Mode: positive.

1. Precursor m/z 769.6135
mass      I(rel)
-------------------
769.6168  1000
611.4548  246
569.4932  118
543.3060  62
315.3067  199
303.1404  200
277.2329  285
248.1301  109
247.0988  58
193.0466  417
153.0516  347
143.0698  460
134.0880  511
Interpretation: Ion formula probably C43H86NaO9+. This ion alone may not settle the call. RT = 13.4 min

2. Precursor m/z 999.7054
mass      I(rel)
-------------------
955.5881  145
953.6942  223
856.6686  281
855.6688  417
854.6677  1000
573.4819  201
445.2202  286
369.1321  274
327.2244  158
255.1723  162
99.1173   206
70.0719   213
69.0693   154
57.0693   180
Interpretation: Neutral losses: CH2O2 to 953.6942. Small ions: 99.1173 C7H15+, 69.0693 C5H9+, 57.0693 C4H9+. RT = 13.5 min

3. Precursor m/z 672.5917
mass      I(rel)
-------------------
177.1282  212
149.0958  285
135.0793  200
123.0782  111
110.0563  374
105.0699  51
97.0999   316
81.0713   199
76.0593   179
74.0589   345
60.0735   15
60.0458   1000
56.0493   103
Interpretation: Small ions: 149.0958 C10H13O+, 105.0699 C8H9+, 97.0999 C7H13+, 74.0589 C3H8NO+, 56.0493 C3H6N+. RT = 13.4 min

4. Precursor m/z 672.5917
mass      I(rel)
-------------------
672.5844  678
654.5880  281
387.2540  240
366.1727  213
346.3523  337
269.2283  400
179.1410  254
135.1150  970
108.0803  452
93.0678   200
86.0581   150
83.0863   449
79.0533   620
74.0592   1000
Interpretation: Small ions: 108.0803 C7H10N+, 79.0533 C6H7+, 74.0592 C3H8NO+. RT = 13.4 min

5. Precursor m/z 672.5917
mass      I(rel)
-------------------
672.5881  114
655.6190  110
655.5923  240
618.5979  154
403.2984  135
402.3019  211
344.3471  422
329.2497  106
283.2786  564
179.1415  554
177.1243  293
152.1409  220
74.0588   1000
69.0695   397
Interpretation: Small ions: 74.0588 C3H8NO+, 69.0695 C5H9+. RT = 13.4 min

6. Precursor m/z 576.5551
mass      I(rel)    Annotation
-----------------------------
306.2393  283
195.1222  1000      C8H19O5+
151.1229  25
151.0945  317
89.0563   198
Interpretation: Ion formula probably C34H74NO5+. A better scan would help confirm this. Confidence 0.72. RT = 13.4 min.
Structure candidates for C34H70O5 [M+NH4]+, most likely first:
CCCCCCCCCCCCCOCCOCCOCCOCCOCCCCCCCCCCCCC 0.26
1-[2-[2-[2-(2-decoxyethoxy)ethoxy]ethoxy]ethoxy]hexadecane, CCCCCCCCCCCCCCCCOCCOCCOCCOCCOCCCCCCCCCC 0.04
something else 0.70

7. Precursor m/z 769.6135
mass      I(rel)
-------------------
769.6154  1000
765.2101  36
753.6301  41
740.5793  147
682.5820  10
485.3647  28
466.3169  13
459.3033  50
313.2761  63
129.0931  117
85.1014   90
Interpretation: Ion formula probably C43H86NaO9+. This ion alone may not settle the call. RT = 13.4 min

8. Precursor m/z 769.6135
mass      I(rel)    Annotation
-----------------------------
769.6136  628       C43H86NaO9+ (precursor)
559.4750  92
319.1449  365
195.0857  430       C7H15O6+
189.0888  502
110.1030  294
85.1006   718       C6H13+
83.0489   832       C5H7O+
57.0694   1000      C4H9+
Interpretation: Ion formula probably C43H86NaO9+. This ion alone may not settle the call. Confidence 0.53. RT = 13.4 min

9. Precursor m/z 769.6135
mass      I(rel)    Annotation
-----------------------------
769.6094  1000      C43H86NaO9+ (precursor)
753.5447  41
704.6190  57
261.1459  138
173.0792  103       C8H13O4+
Interpretation: Ion formula probably C43H86NaO9+. This ion alone may not settle the call. Confidence 0.52. RT = 13.5 min

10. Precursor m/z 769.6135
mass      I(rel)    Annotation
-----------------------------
769.6132  330       C43H86NaO9+ (precursor)
513.7579  73
158.0948  340
71.0939   78
71.0840   225
67.0781   28
67.0548   1000      C5H7+
Interpretation: Ion formula probably C43H86NaO9+. This ion alone may not settle the call. Confidence 0.51. RT = 13.5 min

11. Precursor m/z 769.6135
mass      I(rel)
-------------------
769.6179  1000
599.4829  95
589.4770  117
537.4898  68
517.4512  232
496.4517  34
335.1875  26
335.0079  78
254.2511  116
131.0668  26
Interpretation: Ion formula probably C43H86NaO9+. This ion alone may not settle the call. RT = 13.4 min

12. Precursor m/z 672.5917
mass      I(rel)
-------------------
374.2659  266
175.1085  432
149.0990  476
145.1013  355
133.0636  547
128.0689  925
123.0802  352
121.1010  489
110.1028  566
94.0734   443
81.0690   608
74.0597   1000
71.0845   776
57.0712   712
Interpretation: Small ions: 145.1013 C11H13+, 123.0802 C8H11O+, 121.1010 C9H13+, 81.0690 C6H9+, 74.0597 C3H8NO+, 71.0845 C5H11+. RT = 13.4 min

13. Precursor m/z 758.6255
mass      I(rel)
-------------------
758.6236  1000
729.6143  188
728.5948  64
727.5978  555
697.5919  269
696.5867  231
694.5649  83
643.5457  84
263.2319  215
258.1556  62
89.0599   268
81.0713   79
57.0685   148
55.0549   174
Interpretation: Small ions: 89.0599 C4H9O2+, 55.0549 C4H7+. Commonly read as 89.0599 (polyethylene glycol unit), though other structures fit. RT = 13.4 min

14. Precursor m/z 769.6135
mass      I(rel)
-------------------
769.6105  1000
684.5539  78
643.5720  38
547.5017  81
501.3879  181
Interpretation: Ion formula probably C43H86NaO9+. This ion alone may not settle the call. RT = 13.4 min

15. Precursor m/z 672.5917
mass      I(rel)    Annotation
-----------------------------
672.5874  1000      C43H78NO4+ (precursor)
655.5905  63
654.5768  189       C43H76NO3+
637.5652  44
490.4436  112
403.3080  131       C25H41NO3+•
402.2986  540       C25H40NO3+
298.2318  78
278.2530  276
74.0590   287       C3H8NO+
Interpretation: Ion formula probably C43H78NO4+. Confidence 0.68. RT = 13.4 min

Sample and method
Organism: Tunicata
Instrument: 6545 Q-TOF LC/MS
Preparation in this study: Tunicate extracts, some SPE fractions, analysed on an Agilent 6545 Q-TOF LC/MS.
Material: tunicate
Method: Agilent 6545 Q-TOF LC/MS
Study: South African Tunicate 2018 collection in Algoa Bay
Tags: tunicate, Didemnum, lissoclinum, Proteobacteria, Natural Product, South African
